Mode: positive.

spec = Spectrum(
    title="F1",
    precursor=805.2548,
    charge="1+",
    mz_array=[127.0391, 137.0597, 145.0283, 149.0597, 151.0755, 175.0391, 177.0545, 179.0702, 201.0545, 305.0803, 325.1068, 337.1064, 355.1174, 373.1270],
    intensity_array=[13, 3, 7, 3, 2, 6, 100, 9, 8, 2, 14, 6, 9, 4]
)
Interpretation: Tentative composition C38H45O19+. It comes off at 5.1 min.
Peaks: 355.1174: C20H19O6+ | 337.1064: C20H17O5+ | 325.1068: C19H17O5+ | 201.0545: C12H9O3+ | 179.0702: C10H11O3+ | 177.0545: C10H9O3+ | 175.0391: C10H7O3+ | 145.0283: C9H5O2+

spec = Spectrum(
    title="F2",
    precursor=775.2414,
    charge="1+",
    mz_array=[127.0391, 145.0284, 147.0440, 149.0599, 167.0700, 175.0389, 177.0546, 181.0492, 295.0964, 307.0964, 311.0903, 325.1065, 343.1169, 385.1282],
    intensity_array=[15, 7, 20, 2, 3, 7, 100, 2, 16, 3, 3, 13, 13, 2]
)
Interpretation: Tentative composition C35H44NaO18+. Another ion of the same compound would help confirm this. It comes off at 5.1 min.
Peaks: 343.1169: C19H19O6+ | 325.1065: C19H17O5+ | 295.0964: C18H15O4+ | 177.0546: C10H9O3+ | 175.0389: C10H7O3+ | 147.0440: C9H7O2+ | 145.0284: C9H5O2+

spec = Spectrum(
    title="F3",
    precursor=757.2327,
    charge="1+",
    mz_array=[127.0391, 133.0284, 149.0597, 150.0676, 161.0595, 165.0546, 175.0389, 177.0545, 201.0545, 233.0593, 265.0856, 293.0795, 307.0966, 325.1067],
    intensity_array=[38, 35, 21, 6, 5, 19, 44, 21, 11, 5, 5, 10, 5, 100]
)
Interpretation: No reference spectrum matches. Formula candidates: C37H41O17+ (score 0.64, explains 94%); C30H46O20P+ (score 0.09, explains 98%); C35H42NaO17+ (score 0.09, explains 98%). Top candidate: [M+H]+ of C37H40O17. Assuming C37H41O17+: fragments: 325.1067 C19H17O5+, 307.0966 C19H15O4+, 265.0856 C17H13O3+, 233.0593 C16H9O2+, 201.0545 C12H9O3+, 177.0545 C10H9O3+, 175.0389 C10H7O3+, 165.0546 C9H9O3+, 161.0595 C10H9O2+, 149.0597 C9H9O2+, 133.0284 C8H5O2+. It comes off at 5.2 min.

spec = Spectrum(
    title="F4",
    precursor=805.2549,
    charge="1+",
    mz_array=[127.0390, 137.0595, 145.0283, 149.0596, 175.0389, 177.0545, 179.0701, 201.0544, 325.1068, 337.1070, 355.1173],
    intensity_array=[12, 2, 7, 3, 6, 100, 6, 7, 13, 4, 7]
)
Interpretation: Tentative composition C38H45O19+. It comes off at 5.2 min.
Peaks: 355.1173: C20H19O6+ | 337.1070: C20H17O5+ | 325.1068: C19H17O5+ | 201.0544: C12H9O3+ | 179.0701: C10H11O3+ | 177.0545: C10H9O3+ | 175.0389: C10H7O3+ | 145.0283: C9H5O2+

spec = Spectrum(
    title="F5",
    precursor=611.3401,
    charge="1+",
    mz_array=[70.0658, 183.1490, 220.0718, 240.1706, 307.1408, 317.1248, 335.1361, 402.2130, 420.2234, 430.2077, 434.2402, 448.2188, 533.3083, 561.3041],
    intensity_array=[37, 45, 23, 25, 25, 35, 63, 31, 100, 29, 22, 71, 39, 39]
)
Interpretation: Tentative composition C28H47N6O9+. Another ion of the same compound would help confirm this. It comes off at 5.2 min.
Peaks: 561.3041: C27H41N6O7+ (CH6O2 lost) | 533.3083: C26H41N6O6+ (C2H6O3 lost) | 448.2188: C21H30N5O6+ | 434.2402: C21H32N5O5+ | 430.2077: C20H32NO9+ | 317.1248: C15H17N4O4+ | 307.1408: C14H19N4O4+ | 240.1706: C12H22N3O2+ | 220.0718: C10H10N3O3+ | 183.1490: C10H19N2O+ | 70.0658: C4H8N+

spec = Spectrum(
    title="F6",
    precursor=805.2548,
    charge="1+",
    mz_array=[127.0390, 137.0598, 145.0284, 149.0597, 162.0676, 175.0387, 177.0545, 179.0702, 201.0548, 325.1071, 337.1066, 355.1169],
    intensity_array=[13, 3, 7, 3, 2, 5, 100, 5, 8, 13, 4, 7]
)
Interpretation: Tentative composition C38H45O19+. It comes off at 5.2 min.
Peaks: 355.1169: C20H19O6+ | 337.1066: C20H17O5+ | 325.1071: C19H17O5+ | 201.0548: C12H9O3+ | 179.0702: C10H11O3+ | 177.0545: C10H9O3+ | 175.0387: C10H7O3+ | 145.0284: C9H5O2+

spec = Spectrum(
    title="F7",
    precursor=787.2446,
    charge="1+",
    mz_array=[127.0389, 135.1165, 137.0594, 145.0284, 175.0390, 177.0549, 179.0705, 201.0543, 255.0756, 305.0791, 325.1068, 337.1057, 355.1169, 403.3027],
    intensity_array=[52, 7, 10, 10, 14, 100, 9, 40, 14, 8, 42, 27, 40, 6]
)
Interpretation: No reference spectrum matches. Formula: undetermined. Small ions: 135.1165 C10H15+. It comes off at 5.2 min.

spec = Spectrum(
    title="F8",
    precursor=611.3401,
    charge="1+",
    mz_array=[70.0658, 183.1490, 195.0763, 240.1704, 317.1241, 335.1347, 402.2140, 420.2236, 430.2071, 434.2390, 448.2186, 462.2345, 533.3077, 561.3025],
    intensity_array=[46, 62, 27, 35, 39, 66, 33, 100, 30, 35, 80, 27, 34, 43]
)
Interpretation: Tentative composition C28H47N6O9+. Another ion of the same compound would help confirm this. It comes off at 5.2 min.
Peaks: 561.3025: C27H41N6O7+ (CH6O2 lost) | 533.3077: C26H41N6O6+ (C2H6O3 lost) | 462.2345: C22H32N5O6+ | 448.2186: C21H30N5O6+ | 430.2071: C20H32NO9+ | 402.2140: C20H28N5O4+ | 240.1704: C12H22N3O2+ | 195.0763: C9H11N2O3+ | 183.1490: C10H19N2O+ | 70.0658: C4H8N+

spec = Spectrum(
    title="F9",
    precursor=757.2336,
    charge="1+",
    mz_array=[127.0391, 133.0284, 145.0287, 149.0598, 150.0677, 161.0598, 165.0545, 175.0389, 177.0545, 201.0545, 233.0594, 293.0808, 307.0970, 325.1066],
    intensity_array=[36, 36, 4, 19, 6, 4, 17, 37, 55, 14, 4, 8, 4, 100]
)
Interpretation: Tentative composition C37H41O17+. Another ion of the same compound would help confirm this. It comes off at 5.2 min.
Peaks: 325.1066: C19H17O5+ | 293.0808: C18H13O4+ | 233.0594: C16H9O2+ | 201.0545: C12H9O3+ | 177.0545: C10H9O3+ | 175.0389: C10H7O3+ | 165.0545: C9H9O3+ | 149.0598: C9H9O2+ | 145.0287: C9H5O2+ | 133.0284: C8H5O2+

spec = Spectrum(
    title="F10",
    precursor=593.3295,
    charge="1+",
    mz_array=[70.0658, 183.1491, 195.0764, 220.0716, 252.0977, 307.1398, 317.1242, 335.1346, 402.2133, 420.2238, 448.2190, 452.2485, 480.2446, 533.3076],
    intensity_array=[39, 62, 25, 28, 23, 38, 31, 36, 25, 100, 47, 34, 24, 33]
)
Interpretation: Likely formula C28H44N6O8 ([M+H]+, ion C28H45N6O8+). It comes off at 5.2 min.
Peaks: 533.3076: C26H41N6O6+ (C2H4O2 lost) | 480.2446: C22H34N5O7+ | 448.2190: C21H30N5O6+ | 420.2238: C20H30N5O5+ | 335.1346: C15H19N4O5+ | 252.0977: C11H14N3O4+ | 220.0716: C10H10N3O3+ | 195.0764: C9H11N2O3+ | 183.1491: C10H19N2O+ | 70.0658: C4H8N+

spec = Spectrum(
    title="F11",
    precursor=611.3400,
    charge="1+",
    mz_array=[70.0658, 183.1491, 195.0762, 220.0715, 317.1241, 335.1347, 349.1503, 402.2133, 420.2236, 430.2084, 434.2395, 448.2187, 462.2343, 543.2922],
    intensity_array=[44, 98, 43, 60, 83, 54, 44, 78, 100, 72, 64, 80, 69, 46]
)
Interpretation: Tentative composition C28H47N6O9+. Another ion of the same compound would help confirm this. It comes off at 5.2 min.
Peaks: 543.2922: C27H39N6O6+ (CH8O3 lost) | 462.2343: C22H32N5O6+ | 448.2187: C21H30N5O6+ | 430.2084: C20H32NO9+ | 220.0715: C10H10N3O3+ | 195.0762: C9H11N2O3+ | 183.1491: C10H19N2O+ | 70.0658: C4H8N+

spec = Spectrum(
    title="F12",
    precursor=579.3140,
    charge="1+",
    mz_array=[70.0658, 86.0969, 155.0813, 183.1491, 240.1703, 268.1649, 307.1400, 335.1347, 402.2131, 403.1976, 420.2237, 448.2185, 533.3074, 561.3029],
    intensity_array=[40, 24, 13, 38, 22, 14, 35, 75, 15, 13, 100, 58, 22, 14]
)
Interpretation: Likely formula C27H42N6O8 ([M+H]+, ion C27H43N6O8+). It comes off at 5.2 min.
Peaks: 561.3029: C27H41N6O7+ (H2O lost) | 533.3074: C26H41N6O6+ (CH2O2 lost) | 448.2185: C21H30N5O6+ | 420.2237: C20H30N5O5+ | 403.1976: C20H27N4O5+ | 335.1347: C15H19N4O5+ | 307.1400: C14H19N4O4+ | 268.1649: C13H22N3O3+ | 240.1703: C12H22N3O2+ | 183.1491: C10H19N2O+ | 155.0813: C7H11N2O2+ | 86.0969: C5H12N+ | 70.0658: C4H8N+

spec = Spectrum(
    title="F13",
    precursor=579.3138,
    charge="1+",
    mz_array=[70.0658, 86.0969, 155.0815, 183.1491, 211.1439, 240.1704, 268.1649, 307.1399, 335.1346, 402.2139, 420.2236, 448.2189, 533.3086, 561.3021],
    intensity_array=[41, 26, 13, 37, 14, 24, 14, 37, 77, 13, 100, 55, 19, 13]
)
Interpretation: Likely formula C27H42N6O8 ([M+H]+, ion C27H43N6O8+). It comes off at 5.2 min.
Peaks: 561.3021: C27H41N6O7+ (H2O lost) | 533.3086: C26H41N6O6+ (CH2O2 lost) | 448.2189: C21H30N5O6+ | 420.2236: C20H30N5O5+ | 402.2139: C20H28N5O4+ | 335.1346: C15H19N4O5+ | 307.1399: C14H19N4O4+ | 268.1649: C13H22N3O3+ | 240.1704: C12H22N3O2+ | 211.1439: C11H19N2O2+ | 183.1491: C10H19N2O+ | 155.0815: C7H11N2O2+ | 86.0969: C5H12N+ | 70.0658: C4H8N+

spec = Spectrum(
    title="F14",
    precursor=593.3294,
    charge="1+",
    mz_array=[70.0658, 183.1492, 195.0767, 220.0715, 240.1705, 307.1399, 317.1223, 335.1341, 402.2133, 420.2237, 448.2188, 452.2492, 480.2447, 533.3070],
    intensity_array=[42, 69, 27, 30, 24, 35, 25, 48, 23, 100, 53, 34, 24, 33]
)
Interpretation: Likely formula C28H44N6O8 ([M+H]+, ion C28H45N6O8+). It comes off at 5.2 min.
Peaks: 533.3070: C26H41N6O6+ (C2H4O2 lost) | 480.2447: C22H34N5O7+ | 452.2492: C21H34N5O6+ | 448.2188: C21H30N5O6+ | 420.2237: C20H30N5O5+ | 335.1341: C15H19N4O5+ | 317.1223: C14H21O8+ | 240.1705: C12H22N3O2+ | 220.0715: C10H10N3O3+ | 195.0767: C9H11N2O3+ | 183.1492: C10H19N2O+ | 70.0658: C4H8N+

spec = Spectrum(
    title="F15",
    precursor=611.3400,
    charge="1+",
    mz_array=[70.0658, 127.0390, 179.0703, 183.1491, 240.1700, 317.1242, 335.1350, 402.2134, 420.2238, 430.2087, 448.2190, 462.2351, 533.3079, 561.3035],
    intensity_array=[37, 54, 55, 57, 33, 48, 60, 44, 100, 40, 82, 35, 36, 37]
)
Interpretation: Tentative composition C28H47N6O9+. Another ion of the same compound would help confirm this. It comes off at 5.3 min.
Peaks: 561.3035: C27H41N6O7+ (CH6O2 lost) | 533.3079: C26H41N6O6+ (C2H6O3 lost) | 462.2351: C22H32N5O6+ | 448.2190: C21H30N5O6+ | 430.2087: C20H32NO9+ | 335.1350: C15H19N4O5+ | 240.1700: C12H22N3O2+ | 183.1491: C10H19N2O+ | 179.0703: C10H11O3+ | 70.0658: C4H8N+

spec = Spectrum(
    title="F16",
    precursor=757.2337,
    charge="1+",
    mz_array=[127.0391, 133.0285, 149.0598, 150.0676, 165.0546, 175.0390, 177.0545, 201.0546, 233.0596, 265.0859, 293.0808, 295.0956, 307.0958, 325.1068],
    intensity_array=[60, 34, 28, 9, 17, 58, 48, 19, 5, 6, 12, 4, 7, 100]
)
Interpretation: Tentative composition C37H41O17+. Another ion of the same compound would help confirm this. It comes off at 5.3 min.
Peaks: 325.1068: C19H17O5+ | 307.0958: C19H15O4+ | 295.0956: C18H15O4+ | 293.0808: C18H13O4+ | 265.0859: C17H13O3+ | 233.0596: C16H9O2+ | 201.0546: C12H9O3+ | 177.0545: C10H9O3+ | 175.0390: C10H7O3+ | 165.0546: C9H9O3+ | 149.0598: C9H9O2+ | 133.0285: C8H5O2+

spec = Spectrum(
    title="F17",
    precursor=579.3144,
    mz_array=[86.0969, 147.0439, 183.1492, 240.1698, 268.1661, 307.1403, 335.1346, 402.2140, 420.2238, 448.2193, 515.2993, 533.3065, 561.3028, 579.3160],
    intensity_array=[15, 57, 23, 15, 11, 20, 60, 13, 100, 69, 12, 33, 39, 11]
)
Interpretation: Likely formula C27H42N6O8 ([M+H]+, ion C27H43N6O8+). It comes off at 5.3 min.
Peaks: 579.3160: C27H43N6O8+ (precursor) | 561.3028: C27H41N6O7+ (H2O lost) | 515.2993: C26H39N6O5+ (CH2O2 + H2O lost) | 448.2193: C21H30N5O6+ | 420.2238: C20H30N5O5+ | 402.2140: C20H28N5O4+ | 335.1346: C15H19N4O5+ | 307.1403: C14H19N4O4+ | 268.1661: C13H22N3O3+ | 183.1492: C10H19N2O+ | 147.0439: C9H7O2+ | 86.0969: C5H12N+

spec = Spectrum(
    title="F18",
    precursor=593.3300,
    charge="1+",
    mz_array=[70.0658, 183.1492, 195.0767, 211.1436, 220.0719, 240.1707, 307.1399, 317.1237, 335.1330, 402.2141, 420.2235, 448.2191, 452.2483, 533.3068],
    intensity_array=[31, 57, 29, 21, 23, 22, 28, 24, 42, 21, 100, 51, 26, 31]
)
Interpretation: Likely formula C28H44N6O8 ([M+H]+, ion C28H45N6O8+). It comes off at 5.3 min.
Peaks: 533.3068: C26H41N6O6+ (C2H4O2 lost) | 448.2191: C21H30N5O6+ | 420.2235: C20H30N5O5+ | 402.2141: C20H28N5O4+ | 335.1330: C12H21N3O8+• | 240.1707: C12H22N3O2+ | 220.0719: C10H10N3O3+ | 211.1436: C11H19N2O2+ | 195.0767: C9H11N2O3+ | 183.1492: C10H19N2O+ | 70.0658: C4H8N+

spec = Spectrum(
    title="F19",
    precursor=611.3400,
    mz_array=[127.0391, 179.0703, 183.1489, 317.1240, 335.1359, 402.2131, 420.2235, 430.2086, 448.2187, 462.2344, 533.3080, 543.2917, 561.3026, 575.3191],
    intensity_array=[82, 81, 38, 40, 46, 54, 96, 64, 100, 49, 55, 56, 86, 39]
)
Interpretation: Tentative composition C28H47N6O9+. Another ion of the same compound would help confirm this. It comes off at 5.3 min.
Peaks: 575.3191: C28H43N6O7+ (2 H2O lost) | 561.3026: C27H41N6O7+ (CH6O2 lost) | 543.2917: C27H39N6O6+ (CH8O3 lost) | 533.3080: C26H41N6O6+ (C2H6O3 lost) | 462.2344: C22H32N5O6+ | 448.2187: C21H30N5O6+ | 430.2086: C20H32NO9+ | 335.1359: C15H19N4O5+ | 183.1489: C10H19N2O+ | 179.0703: C10H11O3+

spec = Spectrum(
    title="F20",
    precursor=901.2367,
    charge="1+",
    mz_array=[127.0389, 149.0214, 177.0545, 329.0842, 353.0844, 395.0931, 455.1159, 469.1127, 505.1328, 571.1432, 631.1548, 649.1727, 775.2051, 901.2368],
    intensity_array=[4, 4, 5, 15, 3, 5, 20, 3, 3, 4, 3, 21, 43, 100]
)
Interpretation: Tentative composition C40H46NaO22+. It comes off at 5.3 min.
Peaks: 901.2368: C40H46NaO22+ (precursor) | 775.2051: C34H40NaO19+ | 469.1127: C24H21O10+ | 455.1159: C18H24NaO12+ | 353.0844: C14H18NaO9+ | 329.0842: C12H18NaO9+ | 177.0545: C10H9O3+ | 149.0214: C6H6NaO3+

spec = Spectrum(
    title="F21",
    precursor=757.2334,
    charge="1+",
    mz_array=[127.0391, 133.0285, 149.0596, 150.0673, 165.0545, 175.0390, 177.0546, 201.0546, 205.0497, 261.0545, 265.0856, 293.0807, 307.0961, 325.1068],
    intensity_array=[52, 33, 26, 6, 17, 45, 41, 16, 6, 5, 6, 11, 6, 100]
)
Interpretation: Tentative composition C37H41O17+. Another ion of the same compound would help confirm this. It comes off at 5.3 min.
Peaks: 325.1068: C19H17O5+ | 307.0961: C19H15O4+ | 293.0807: C18H13O4+ | 265.0856: C17H13O3+ | 261.0545: C17H9O3+ | 205.0497: C11H9O4+ | 201.0546: C12H9O3+ | 177.0546: C10H9O3+ | 175.0390: C10H7O3+ | 165.0545: C9H9O3+ | 149.0596: C9H9O2+ | 133.0285: C8H5O2+

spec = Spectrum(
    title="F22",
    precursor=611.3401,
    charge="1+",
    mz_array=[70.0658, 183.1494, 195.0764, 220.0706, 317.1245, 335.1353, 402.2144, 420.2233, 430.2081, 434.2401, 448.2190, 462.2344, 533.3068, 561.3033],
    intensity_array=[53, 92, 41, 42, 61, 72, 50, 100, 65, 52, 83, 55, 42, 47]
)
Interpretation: Tentative composition C28H47N6O9+. Another ion of the same compound would help confirm this. It comes off at 5.3 min.
Peaks: 561.3033: C27H41N6O7+ (CH6O2 lost) | 533.3068: C26H41N6O6+ (C2H6O3 lost) | 462.2344: C22H32N5O6+ | 448.2190: C21H30N5O6+ | 430.2081: C20H32NO9+ | 402.2144: C20H28N5O4+ | 335.1353: C15H19N4O5+ | 317.1245: C15H17N4O4+ | 220.0706: C8H8N6O2+• | 195.0764: C9H11N2O3+ | 183.1494: C10H19N2O+ | 70.0658: C4H8N+

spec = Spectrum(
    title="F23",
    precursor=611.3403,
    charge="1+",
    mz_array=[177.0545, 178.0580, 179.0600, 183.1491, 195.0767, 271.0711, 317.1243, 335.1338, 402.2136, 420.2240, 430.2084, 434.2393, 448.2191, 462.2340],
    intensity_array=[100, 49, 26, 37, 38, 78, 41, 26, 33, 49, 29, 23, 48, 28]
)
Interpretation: Tentative composition C28H47N6O9+. Another ion of the same compound would help confirm this. It comes off at 5.3 min.
Peaks: 462.2340: C22H32N5O6+ | 448.2191: C21H30N5O6+ | 430.2084: C20H32NO9+ | 335.1338: C14H23O9+ | 317.1243: C15H17N4O4+ | 271.0711: C14H11N2O4+ | 195.0767: C9H11N2O3+ | 183.1491: C10H19N2O+ | 177.0545: C10H9O3+

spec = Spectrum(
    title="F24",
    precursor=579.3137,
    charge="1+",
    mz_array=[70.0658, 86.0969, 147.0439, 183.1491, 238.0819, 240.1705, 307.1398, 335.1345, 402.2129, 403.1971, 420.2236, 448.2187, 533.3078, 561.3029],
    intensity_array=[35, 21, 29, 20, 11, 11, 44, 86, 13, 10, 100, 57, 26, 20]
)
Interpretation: Likely formula C27H42N6O8 ([M+H]+, ion C27H43N6O8+). It comes off at 5.4 min.
Peaks: 561.3029: C27H41N6O7+ (H2O lost) | 533.3078: C26H41N6O6+ (CH2O2 lost) | 448.2187: C21H30N5O6+ | 420.2236: C20H30N5O5+ | 403.1971: C20H27N4O5+ | 335.1345: C15H19N4O5+ | 240.1705: C12H22N3O2+ | 238.0819: C10H12N3O4+ | 183.1491: C10H19N2O+ | 147.0439: C9H7O2+ | 86.0969: C5H12N+ | 70.0658: C4H8N+

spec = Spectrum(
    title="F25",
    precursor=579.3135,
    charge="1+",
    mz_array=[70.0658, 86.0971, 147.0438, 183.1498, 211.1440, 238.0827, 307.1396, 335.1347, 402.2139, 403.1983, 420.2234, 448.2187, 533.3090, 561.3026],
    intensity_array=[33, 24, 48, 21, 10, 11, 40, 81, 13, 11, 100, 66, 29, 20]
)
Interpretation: Likely formula C27H42N6O8 ([M+H]+, ion C27H43N6O8+). It comes off at 5.4 min.
Peaks: 561.3026: C27H41N6O7+ (H2O lost) | 533.3090: C26H41N6O6+ (CH2O2 lost) | 448.2187: C21H30N5O6+ | 420.2234: C20H30N5O5+ | 403.1983: C20H27N4O5+ | 402.2139: C20H28N5O4+ | 335.1347: C15H19N4O5+ | 238.0827: C10H12N3O4+ | 211.1440: C11H19N2O2+ | 183.1498: C10H19N2O+ | 147.0438: C9H7O2+ | 86.0971: C5H12N+ | 70.0658: C4H8N+

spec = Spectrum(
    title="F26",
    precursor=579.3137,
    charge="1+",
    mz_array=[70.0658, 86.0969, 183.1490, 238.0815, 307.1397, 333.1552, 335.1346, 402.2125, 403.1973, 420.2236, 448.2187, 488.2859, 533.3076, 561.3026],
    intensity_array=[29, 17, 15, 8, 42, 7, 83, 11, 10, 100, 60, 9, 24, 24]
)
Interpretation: Likely formula C27H42N6O8 ([M+H]+, ion C27H43N6O8+). It comes off at 5.4 min.
Peaks: 561.3026: C27H41N6O7+ (H2O lost) | 533.3076: C26H41N6O6+ (CH2O2 lost) | 488.2859: C25H38N5O5+ (C2H5NO3 lost) | 448.2187: C21H30N5O6+ | 420.2236: C20H30N5O5+ | 403.1973: C20H27N4O5+ | 335.1346: C15H19N4O5+ | 238.0815: C10H12N3O4+ | 183.1490: C10H19N2O+ | 86.0969: C5H12N+ | 70.0658: C4H8N+

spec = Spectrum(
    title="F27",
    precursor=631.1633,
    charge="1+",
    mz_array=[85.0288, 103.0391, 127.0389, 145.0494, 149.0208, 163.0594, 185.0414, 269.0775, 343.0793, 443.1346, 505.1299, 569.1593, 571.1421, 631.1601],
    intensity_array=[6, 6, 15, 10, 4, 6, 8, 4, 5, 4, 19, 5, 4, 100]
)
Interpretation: Likely formula C28H32O15 ([M+Na]+, ion C28H32NaO15+). It comes off at 5.4 min.
Peaks: 631.1601: C28H32NaO15+ (precursor) | 571.1421: C26H28NaO13+ (C2H4O2 lost) | 443.1346: C23H23O9+ | 343.0793: C16H16NaO7+ | 185.0414: C6H10NaO5+ | 163.0594: C6H11O5+ | 149.0208: C6H6NaO3+ | 145.0494: C6H9O4+ | 103.0391: C4H7O3+ | 85.0288: C4H5O2+

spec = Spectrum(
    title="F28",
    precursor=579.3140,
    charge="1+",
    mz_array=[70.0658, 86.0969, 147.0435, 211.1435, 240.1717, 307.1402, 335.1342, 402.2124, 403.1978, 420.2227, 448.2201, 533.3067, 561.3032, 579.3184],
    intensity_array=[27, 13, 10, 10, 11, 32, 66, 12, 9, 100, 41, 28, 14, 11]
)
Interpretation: Likely formula C27H42N6O8 ([M+H]+, ion C27H43N6O8+). It comes off at 5.4 min.
Peaks: 579.3184: C27H43N6O8+ (precursor) | 561.3032: C27H41N6O7+ (H2O lost) | 533.3067: C26H41N6O6+ (CH2O2 lost) | 448.2201: C21H30N5O6+ | 420.2227: C17H32N4O8+• | 403.1978: C20H27N4O5+ | 335.1342: C15H19N4O5+ | 307.1402: C14H19N4O4+ | 211.1435: C11H19N2O2+ | 147.0435: C9H7O2+ | 86.0969: C5H12N+ | 70.0658: C4H8N+

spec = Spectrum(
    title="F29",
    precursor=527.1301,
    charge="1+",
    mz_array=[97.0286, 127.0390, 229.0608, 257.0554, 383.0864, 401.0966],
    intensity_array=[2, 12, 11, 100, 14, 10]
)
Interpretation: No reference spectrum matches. Formula candidates: C25H23N2O11+ (score 0.45, explains 91%). It comes off at 5.5 min.

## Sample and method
Species: Saponaria officinalis
Mass spectrometer: Orbitrap Fusion
Setting: botanical garden, adult live plants
Material: leaf
Data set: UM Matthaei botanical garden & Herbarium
